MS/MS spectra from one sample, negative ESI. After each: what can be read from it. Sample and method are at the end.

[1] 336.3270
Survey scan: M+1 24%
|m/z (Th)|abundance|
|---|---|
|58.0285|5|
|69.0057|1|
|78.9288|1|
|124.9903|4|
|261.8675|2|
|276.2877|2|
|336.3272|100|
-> Tentative composition C22H42NO-. This scan alone may not settle the call. It comes off at 3.0 min. Collision energy 35.

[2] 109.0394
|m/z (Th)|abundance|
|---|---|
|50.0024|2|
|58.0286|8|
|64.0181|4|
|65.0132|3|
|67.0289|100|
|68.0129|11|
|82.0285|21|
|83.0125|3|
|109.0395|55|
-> Neutral losses: HCN to 82.0285, C2H2O to 67.0289. No formula scored well. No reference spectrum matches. It comes off at 2.9 min. Collision energy 35.

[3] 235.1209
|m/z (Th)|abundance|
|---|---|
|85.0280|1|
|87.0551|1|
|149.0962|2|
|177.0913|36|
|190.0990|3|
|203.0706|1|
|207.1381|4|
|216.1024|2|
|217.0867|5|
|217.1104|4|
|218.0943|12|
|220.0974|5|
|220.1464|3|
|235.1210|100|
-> Neutral losses: NH3 to 218.0943, H2O to 217.1104. No formula scored well. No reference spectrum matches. It comes off at 3.4 min. Collision energy 35.

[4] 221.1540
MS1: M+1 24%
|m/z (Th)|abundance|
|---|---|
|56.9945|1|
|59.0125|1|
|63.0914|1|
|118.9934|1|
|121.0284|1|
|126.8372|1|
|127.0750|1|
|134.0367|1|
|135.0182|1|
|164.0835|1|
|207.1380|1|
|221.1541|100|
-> The ion is C14H21O2-. This scan alone may not settle the call. It comes off at 3.4 min. Collision energy 35.

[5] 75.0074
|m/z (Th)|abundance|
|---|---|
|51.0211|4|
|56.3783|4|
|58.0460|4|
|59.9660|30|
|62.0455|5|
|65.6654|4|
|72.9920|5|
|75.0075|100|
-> Likely inorganic or metal-containing ion. This scan alone may not settle the call. It comes off at 2.9 min. Collision energy 35.

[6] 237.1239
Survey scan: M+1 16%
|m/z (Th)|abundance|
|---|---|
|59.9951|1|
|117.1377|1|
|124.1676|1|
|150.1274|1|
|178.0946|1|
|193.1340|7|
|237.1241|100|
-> The ion is C12H17N2O3-. This scan alone may not settle the call. It comes off at 3.3 min. Collision energy 35.

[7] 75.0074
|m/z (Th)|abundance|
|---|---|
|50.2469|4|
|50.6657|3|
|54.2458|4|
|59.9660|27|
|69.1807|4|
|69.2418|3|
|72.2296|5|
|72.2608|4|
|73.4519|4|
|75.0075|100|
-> Likely inorganic or metal-containing ion. This scan alone may not settle the call. It comes off at 3.3 min. Collision energy 35.

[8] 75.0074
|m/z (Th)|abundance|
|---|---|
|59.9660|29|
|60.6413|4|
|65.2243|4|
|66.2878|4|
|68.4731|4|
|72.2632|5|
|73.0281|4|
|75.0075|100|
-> Likely inorganic or metal-containing ion. This scan alone may not settle the call. It comes off at 3.1 min. Collision energy 35.

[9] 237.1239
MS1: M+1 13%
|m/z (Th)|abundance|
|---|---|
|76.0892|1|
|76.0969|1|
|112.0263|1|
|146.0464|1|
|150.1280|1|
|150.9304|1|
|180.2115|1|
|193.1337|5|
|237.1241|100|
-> The ion is C12H17N2O3-. This scan alone may not settle the call. It comes off at 2.9 min. Collision energy 35.

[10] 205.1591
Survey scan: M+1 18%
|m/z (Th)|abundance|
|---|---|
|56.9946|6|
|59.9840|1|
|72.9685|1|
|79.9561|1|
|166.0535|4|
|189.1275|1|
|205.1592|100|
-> Tentative composition C14H21O-. Possibly formed in the source. It comes off at 2.8 min. Collision energy 35.

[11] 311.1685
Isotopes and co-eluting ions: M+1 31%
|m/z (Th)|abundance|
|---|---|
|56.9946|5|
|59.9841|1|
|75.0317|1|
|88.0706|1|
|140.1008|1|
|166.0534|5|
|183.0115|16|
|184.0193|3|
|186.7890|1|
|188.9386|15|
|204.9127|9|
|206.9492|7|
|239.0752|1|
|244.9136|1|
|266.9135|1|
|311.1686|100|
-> Ion C17H27O3S-, likely [M-H]- of C17H28O3S; structure open. It comes off at 3.5 min. Collision energy 35.

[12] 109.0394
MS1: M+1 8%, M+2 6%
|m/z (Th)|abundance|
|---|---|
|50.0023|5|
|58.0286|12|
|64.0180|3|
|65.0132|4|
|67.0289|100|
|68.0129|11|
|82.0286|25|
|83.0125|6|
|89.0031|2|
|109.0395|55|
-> Neutral losses: HCN to 82.0286, C2H2O to 67.0289. No formula scored well. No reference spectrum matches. It comes off at 3.2 min. Collision energy 35.

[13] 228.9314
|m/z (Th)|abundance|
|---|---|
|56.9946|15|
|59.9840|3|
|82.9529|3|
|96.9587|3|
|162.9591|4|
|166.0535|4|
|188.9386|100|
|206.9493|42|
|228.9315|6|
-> Likely inorganic or metal-containing ion. It comes off at 2.9 min. Collision energy 35.

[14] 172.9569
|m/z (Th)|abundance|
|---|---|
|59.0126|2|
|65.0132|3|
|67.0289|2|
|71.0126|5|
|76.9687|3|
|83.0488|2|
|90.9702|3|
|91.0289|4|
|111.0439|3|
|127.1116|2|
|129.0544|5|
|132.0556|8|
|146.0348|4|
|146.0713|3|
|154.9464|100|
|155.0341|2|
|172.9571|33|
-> Neutral losses: H2O to 154.9464. Tentative formulas, best first: C7H3Cl2O- (23% of fragment height). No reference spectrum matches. It comes off at 3.4 min. Collision energy 35.

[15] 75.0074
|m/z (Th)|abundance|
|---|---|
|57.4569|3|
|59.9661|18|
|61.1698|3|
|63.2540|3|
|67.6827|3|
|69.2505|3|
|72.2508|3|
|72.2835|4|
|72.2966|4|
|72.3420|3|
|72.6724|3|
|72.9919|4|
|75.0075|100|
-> Likely inorganic or metal-containing ion. This scan alone may not settle the call. It comes off at 3.5 min. Collision energy 35.

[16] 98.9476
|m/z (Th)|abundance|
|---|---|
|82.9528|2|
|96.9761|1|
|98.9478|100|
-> Likely inorganic or metal-containing ion. This scan alone may not settle the call. It comes off at 3.3 min. Collision energy 35.

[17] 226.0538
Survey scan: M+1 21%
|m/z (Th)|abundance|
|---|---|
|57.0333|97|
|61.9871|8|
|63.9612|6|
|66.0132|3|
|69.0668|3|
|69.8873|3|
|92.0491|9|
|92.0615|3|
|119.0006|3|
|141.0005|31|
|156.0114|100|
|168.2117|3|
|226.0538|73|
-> Tentative composition C10H12NO3S-. This spectrum alone may not be enough to confirm it. It comes off at 3.1 min. Collision energy 35.

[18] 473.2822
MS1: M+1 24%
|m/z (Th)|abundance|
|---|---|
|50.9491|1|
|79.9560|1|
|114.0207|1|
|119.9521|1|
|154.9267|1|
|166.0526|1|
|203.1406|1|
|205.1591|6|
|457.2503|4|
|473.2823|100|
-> Tentative composition C28H42O4P-. This scan alone may not settle the call. It comes off at 2.9 min. Collision energy 35.

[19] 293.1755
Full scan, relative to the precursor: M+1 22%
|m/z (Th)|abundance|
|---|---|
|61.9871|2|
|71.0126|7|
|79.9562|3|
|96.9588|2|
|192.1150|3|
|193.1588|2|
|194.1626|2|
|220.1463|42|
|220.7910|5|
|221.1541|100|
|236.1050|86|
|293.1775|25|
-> The ion is C17H25O4-. This scan alone may not settle the call. It comes off at 3.2 min. Collision energy 35.

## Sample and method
MS platform: Q Exactive
Preparation in this study: Particulate cells on PVDF filters extracted by mechanical and chemical disruption; ZIC-pHILIC column, polarity switching, Q Exactive HF-X Orbitrap, DDA, 60,000 resolution, m/z 60-900.
Sample metadata: method: HILIC negative mode DDA; run type: pooled QC; material: Marine particulate matter; chromatography: HILIC; SeQuant ZIC- pHILIC (150 x 2.1mm,5um)
Data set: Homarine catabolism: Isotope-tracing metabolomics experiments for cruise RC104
